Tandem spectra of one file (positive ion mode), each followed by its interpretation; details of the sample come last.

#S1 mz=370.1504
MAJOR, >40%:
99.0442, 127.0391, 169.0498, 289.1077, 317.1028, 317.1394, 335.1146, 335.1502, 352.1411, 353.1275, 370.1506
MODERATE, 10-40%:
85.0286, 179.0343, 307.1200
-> Composition C17H24NO8+; not identified further. Retention time: 3.4 min.
Peak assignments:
  370.1506 C17H24NO8+ (precursor)
  317.1028 C17H17O6+
  289.1077 C16H17O5+
  179.0343 C9H7O4+
  169.0498 C8H9O4+
  127.0391 C6H7O3+
  99.0442 C5H7O2+
  85.0286 C4H5O2+

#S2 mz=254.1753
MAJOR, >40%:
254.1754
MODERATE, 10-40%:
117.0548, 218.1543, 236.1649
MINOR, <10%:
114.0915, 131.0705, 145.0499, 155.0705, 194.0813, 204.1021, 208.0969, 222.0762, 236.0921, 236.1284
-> C14H24NO3+; most likely C14H23NO3 as [M+H]+. No structure assigned. Retention time: 3.4 min.
Peak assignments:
  254.1754 C14H24NO3+ (precursor)
  236.1649 C14H22NO2+
  218.1543 C14H20NO+
  155.0705 C8H11O3+
  131.0705 C6H11O3+
  117.0548 C5H9O3+
  114.0915 C6H12NO+

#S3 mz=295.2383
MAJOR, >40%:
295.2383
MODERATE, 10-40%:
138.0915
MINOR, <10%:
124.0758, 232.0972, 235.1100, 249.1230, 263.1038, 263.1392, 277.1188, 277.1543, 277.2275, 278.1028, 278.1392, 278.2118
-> Best ion formula, uncertain: C17H31N2O2+. Retention time: 3.4 min.
Peak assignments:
  295.2383 C17H31N2O2+ (precursor)
  278.2118 C17H28NO2+
  277.2275 C17H29N2O+
  138.0915 C8H12NO+
  124.0758 C7H10NO+

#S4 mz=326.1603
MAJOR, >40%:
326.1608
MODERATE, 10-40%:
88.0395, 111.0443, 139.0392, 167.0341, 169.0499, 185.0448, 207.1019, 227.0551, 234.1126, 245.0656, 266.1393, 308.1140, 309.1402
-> Best ion formula, uncertain: C16H24NO6+. Retention time: 3.4 min.
Peak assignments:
  326.1608 C16H24NO6+ (precursor)
  266.1393 C14H20NO4+
  234.1126 C13H16NO3+
  227.0551 C10H11O6+
  207.1019 C12H15O3+
  185.0448 C8H9O5+
  169.0499 C8H9O4+
  167.0341 C8H7O4+
  139.0392 C7H7O3+
  111.0443 C6H7O2+
  88.0395 C3H6NO2+

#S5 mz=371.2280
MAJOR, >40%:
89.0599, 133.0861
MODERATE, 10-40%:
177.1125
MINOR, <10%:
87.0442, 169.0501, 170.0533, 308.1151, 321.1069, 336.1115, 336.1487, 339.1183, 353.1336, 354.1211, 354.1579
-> Tentatively Octaethylene glycol, OCCOCCOCCOCCOCCOCCOCCOCCO (C16H34O9, [M+H]+). Retention time: 3.5 min.
Structure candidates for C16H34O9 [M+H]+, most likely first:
  0.64 Octaethylene glycol, OCCOCCOCCOCCOCCOCCOCCOCCO
  0.36 none of these
Peak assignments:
  177.1125 C8H17O4+
  169.0501 C8H9O4+
  133.0861 C6H13O3+
  89.0599 C4H9O2+
  87.0442 C4H7O2+

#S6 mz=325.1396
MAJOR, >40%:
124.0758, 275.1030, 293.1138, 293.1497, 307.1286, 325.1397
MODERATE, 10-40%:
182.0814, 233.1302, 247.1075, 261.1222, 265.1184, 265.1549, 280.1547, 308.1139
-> Composition C15H21N2O6+; not identified further. A better scan would help confirm this. Retention time: 3.5 min.
Peak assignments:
  325.1397 C15H21N2O6+ (precursor)
  308.1139 C15H18NO6+
  307.1286 C15H19N2O5+
  293.1138 C14H17N2O5+
  275.1030 C14H15N2O4+
  265.1184 C13H17N2O4+
  247.1075 C13H15N2O3+
  182.0814 C9H12NO3+
  124.0758 C7H10NO+

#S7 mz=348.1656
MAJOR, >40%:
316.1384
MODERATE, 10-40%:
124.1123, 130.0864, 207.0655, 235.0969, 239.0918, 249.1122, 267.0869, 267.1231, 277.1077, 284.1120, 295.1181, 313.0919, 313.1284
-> Best ion formula, uncertain: C15H26NO8+. Retention time: 3.5 min.

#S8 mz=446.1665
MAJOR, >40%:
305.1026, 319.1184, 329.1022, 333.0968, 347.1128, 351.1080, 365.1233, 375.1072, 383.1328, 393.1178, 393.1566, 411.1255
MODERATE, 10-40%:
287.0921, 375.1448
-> Best ion formula, uncertain: C19H28NO11+. Retention time: 3.5 min.
Peak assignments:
  393.1178 C19H21O9+
  375.1072 C19H19O8+
  365.1233 C18H21O8+
  351.1080 C17H19O8+
  347.1128 C18H19O7+
  333.0968 C17H17O7+
  329.1022 C18H17O6+
  319.1184 C17H19O6+
  305.1026 C16H17O6+
  287.0921 C16H15O5+

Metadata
Source given for the study: Ocean Environmental Samples
Mass spectrometer: Q Exactive
Sample: method: Q Exactive
Data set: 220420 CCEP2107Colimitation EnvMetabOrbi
Keywords: Ocean
